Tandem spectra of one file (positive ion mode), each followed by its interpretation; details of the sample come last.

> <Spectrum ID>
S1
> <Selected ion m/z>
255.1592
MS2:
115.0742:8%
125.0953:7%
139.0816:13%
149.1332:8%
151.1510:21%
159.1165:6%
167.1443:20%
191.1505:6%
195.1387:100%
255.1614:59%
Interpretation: Ranked ion formulas (unconfirmed): C14H23O4+ 0.32. Neutral losses: C2H4O2 to 195.1387. By mass alone: 149.1332 C11H17+. RT 4.9 min.

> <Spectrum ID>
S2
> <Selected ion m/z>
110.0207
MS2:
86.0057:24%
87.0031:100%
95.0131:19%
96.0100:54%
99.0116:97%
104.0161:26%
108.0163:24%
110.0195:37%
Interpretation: Reads as magnesium adduct ion (MgC2H4N3O+). This scan alone may not settle the call. RT 5.4 min.

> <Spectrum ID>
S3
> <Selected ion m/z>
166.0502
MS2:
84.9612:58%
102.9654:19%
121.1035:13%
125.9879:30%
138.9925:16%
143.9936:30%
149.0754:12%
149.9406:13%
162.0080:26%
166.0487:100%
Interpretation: Ion formula probably C8H8NO3+. This scan alone may not settle the call. Much of the strong signal is not assigned to this ion. RT 5.5 min.

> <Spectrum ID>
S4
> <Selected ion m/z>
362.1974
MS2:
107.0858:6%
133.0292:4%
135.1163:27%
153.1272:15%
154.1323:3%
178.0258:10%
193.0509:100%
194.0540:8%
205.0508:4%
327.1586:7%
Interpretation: C20H28NO5+; most likely C20H24O5 as [M+NH4]+. No structure assigned. RT 5.7 min.

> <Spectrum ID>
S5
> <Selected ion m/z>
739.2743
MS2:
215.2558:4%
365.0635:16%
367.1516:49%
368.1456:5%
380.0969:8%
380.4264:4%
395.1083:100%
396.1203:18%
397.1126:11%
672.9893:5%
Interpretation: Ion formula probably C40H44NaO12+. RT 5.7 min.
Assigned peaks: 395.1083 C29H15O2+; 367.1516 C20H24NaO5+; 365.0635 C18H14NaO7+

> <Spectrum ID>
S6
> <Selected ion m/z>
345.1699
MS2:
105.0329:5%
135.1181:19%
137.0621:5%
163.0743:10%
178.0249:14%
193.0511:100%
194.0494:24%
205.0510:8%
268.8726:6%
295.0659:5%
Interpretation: The ion is C20H25O5+. This scan alone may not settle the call. RT 5.7 min.

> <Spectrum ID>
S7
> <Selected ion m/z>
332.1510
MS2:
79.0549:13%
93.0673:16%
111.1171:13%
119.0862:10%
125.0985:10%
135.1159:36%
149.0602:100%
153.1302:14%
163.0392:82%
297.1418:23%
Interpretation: The ion is C18H22NO5+. This scan alone may not settle the call. RT 5.8 min.
Assigned peaks: 163.0392 C9H7O3+; 149.0602 C9H9O2+; 119.0862 C9H11+; 111.1171 C8H15+; 79.0549 C6H7+

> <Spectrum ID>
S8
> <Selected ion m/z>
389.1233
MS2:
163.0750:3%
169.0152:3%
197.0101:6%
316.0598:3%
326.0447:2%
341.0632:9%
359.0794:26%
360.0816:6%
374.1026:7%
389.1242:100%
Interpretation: The ion is C20H21O8+. This scan alone may not settle the call. RT 6.0 min.

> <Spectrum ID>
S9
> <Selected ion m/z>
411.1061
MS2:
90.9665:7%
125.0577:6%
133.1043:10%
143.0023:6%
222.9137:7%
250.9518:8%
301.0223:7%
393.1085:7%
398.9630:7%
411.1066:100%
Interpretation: Ion formula probably C20H20NaO8+. This scan alone may not settle the call. RT 6.0 min.

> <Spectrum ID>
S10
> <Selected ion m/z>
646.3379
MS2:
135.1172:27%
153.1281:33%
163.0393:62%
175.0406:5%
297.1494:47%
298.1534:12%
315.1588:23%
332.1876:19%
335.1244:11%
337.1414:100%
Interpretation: Ion formula probably C38H48NO8+. Another ion of the same compound would help confirm this. RT 6.2 min.
Assigned peaks: 332.1876 C19H26NO4+; 315.1588 C19H23O4+; 297.1494 C19H21O3+; 163.0393 C9H7O3+; 153.1281 C10H17O+; 135.1172 C10H15+

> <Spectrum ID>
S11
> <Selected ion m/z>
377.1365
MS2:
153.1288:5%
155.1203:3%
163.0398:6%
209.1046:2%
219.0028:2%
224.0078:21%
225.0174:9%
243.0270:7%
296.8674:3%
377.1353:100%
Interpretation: C21H22NaO5+; most likely C21H22O5 as [M+Na]+. No structure assigned. RT 6.2 min.
Structure candidates for C21H22O5 [M+Na]+, most likely first: Epoxybergamottin, CC(=CCOc1c2ccoc2cc2oc(=O)ccc12)CCC1OC1(C)C, p=0.10; Lansiumarin C, C=C(C)C(O)CCC(C)=CCOc1c2occc2cc2ccc(=O)oc12, p=0.09; CC(=CCOc1c2occc2cc2ccc(=O)oc12)CCCC1(C)CO1, p=0.05; CC(=CCOc1c2occc2cc2ccc(=O)oc12)CCC1OC1(C)C, p=0.04; none of these, p=0.72
Assigned peaks: 377.1353 C21H22NaO5+ (precursor); 243.0270 C11H8NaO5+; 163.0398 C9H7O3+

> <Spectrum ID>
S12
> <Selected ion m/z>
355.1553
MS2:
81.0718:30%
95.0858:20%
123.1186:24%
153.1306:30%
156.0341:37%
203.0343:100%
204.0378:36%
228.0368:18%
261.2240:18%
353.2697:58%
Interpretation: Ion formula probably C21H23O5+. Much of the strong signal is not assigned to this ion. RT 6.2 min.

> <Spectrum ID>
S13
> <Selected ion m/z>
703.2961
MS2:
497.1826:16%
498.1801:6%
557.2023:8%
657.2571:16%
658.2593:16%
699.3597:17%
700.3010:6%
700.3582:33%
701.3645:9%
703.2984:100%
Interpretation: No annotation. RT 6.3 min.

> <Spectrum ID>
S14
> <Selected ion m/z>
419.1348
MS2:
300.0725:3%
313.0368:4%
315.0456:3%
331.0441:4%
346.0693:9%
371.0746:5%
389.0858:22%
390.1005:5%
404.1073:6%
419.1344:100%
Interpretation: C21H23O9+; most likely C21H22O9 as [M+H]+. No structure assigned. RT 6.3 min.

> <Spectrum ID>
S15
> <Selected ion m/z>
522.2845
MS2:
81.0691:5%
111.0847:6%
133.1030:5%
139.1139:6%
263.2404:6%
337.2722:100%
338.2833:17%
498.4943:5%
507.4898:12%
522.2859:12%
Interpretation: Ion formula probably C24H45NO9P+. RT 6.7 min.

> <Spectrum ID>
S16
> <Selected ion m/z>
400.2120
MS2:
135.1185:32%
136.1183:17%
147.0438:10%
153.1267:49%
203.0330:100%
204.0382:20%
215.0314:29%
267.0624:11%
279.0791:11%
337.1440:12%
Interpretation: Ion formula probably C23H30NO5+. RT 6.7 min.

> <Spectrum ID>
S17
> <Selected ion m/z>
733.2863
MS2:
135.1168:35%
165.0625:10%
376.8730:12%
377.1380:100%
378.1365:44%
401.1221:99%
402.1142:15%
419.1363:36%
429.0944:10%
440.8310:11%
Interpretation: By mass alone: 135.1168 C10H15+. RT 6.8 min.

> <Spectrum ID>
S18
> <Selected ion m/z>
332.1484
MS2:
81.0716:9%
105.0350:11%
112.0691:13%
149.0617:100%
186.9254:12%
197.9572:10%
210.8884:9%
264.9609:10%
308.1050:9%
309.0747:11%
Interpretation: The ion is C18H22NO5+. This scan alone may not settle the call. Much of the strong signal is not assigned to this ion. RT 7.0 min.

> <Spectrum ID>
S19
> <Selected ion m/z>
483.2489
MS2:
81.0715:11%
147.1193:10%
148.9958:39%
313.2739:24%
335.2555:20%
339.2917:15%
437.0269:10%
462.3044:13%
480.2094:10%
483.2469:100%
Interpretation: Ion formula probably C23H41NaO7P+. Another ion of the same compound would help confirm this. RT 7.5 min.

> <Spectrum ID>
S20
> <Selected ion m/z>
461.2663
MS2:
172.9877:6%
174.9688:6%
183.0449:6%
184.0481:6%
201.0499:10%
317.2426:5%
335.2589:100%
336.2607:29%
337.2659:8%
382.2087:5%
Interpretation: C23H42O7P+; most likely C23H41O7P as [M+H]+. No structure assigned. This scan alone may not settle the call. RT 7.5 min.
Structure candidates for C23H41O7P [M+H]+, most likely first: CCC=CCC=CCC=CCCCCCCCC(=O)OCC(O)COP(=O)(O)OCC, p=0.27; CCCCCC=CCC=CCC=CCCCCC(=O)OCC(O)COP(=O)(O)OCC, p=0.18; none of these, p=0.55
Assigned peaks: 335.2589 C21H35O3+; 183.0449 C12H7O2+

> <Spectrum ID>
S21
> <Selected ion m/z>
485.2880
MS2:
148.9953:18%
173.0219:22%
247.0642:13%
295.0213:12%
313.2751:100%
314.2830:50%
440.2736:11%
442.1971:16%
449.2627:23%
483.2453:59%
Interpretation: Probably LPG 16:0, C22H45O9P, as [M+H]+. RT 7.6 min.

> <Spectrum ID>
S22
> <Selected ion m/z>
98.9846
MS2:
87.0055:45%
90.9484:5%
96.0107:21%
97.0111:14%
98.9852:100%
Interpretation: Ion formula probably H4O4P+. Possibly formed in the source. RT 7.8 min.

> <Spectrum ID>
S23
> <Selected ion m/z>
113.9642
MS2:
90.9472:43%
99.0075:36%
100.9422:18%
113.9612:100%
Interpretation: Reads as iron adduct ion (FeC2H4NO+). This scan alone may not settle the call. RT 8.3 min.

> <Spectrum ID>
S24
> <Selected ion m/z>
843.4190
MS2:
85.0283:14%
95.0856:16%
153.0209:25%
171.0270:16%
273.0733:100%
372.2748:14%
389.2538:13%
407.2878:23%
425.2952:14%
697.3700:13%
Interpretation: By mass alone: 95.0856 C7H11+, 85.0283 C4H5O2+. RT 8.5 min.

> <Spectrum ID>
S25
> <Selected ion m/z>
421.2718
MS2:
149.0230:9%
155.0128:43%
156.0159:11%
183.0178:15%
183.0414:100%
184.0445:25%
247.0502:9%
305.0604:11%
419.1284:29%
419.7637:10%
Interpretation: Ion formula probably C21H42O6P+. Another ion of the same compound would help confirm this. RT 8.8 min.

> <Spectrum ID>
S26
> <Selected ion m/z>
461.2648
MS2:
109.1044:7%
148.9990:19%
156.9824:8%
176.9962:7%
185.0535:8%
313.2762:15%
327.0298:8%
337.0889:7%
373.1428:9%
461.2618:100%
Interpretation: Ion formula probably C21H43NaO7P+. Another ion of the same compound would help confirm this. RT 8.8 min.

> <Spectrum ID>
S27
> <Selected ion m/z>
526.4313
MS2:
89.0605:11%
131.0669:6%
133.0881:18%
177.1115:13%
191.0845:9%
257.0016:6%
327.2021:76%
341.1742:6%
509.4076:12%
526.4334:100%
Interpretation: Ion formula probably C27H60NO8+. RT 8.8 min.
Assigned peaks: 526.4334 C27H60NO8+ (precursor); 509.4076 C27H57O8+ (loss of NH3); 327.2021 C14H31O8+

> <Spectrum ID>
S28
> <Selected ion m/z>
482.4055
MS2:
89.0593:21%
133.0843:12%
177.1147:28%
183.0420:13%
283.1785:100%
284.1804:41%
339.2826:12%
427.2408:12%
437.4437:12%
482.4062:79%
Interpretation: Ion formula probably C25H56NO7+. This spectrum alone may not be enough to confirm it. Much of the strong signal is not assigned to this ion. RT 8.8 min.

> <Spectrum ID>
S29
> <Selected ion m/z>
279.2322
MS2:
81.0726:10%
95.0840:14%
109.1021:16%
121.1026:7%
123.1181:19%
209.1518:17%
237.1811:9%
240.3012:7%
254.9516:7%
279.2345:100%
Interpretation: By mass alone: 109.1021 C8H13+. RT 9.0 min.

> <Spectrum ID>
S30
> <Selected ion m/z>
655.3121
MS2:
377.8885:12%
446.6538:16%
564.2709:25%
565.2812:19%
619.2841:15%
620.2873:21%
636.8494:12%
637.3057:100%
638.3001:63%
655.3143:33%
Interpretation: Ion formula probably C37H43N4O7+. This scan alone may not settle the call. RT 9.1 min.
Assigned peaks: 655.3143 C37H43N4O7+ (precursor); 637.3057 C37H41N4O6+ (loss of H2O); 565.2812 C34H37N4O4+ (loss of C3H6O3); 564.2709 C31H38N3O7+ (loss of C6H5N)

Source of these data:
Organism or sample type: Citrus sinensis
Acquired on: maXis 4G
Preparation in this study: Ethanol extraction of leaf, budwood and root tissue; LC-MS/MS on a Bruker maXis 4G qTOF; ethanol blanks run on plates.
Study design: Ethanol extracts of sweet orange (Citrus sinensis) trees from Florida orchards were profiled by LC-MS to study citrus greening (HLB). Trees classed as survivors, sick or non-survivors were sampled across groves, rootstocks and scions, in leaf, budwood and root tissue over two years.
Sample: setting: orchard grove; material: Budwood; strain: Ruby Red scion; disease rating: 2; genotype: rootstock 897 (Cleo x Flying Dragon Trifoliate); health: Survivor; extract: ethanol
Dataset: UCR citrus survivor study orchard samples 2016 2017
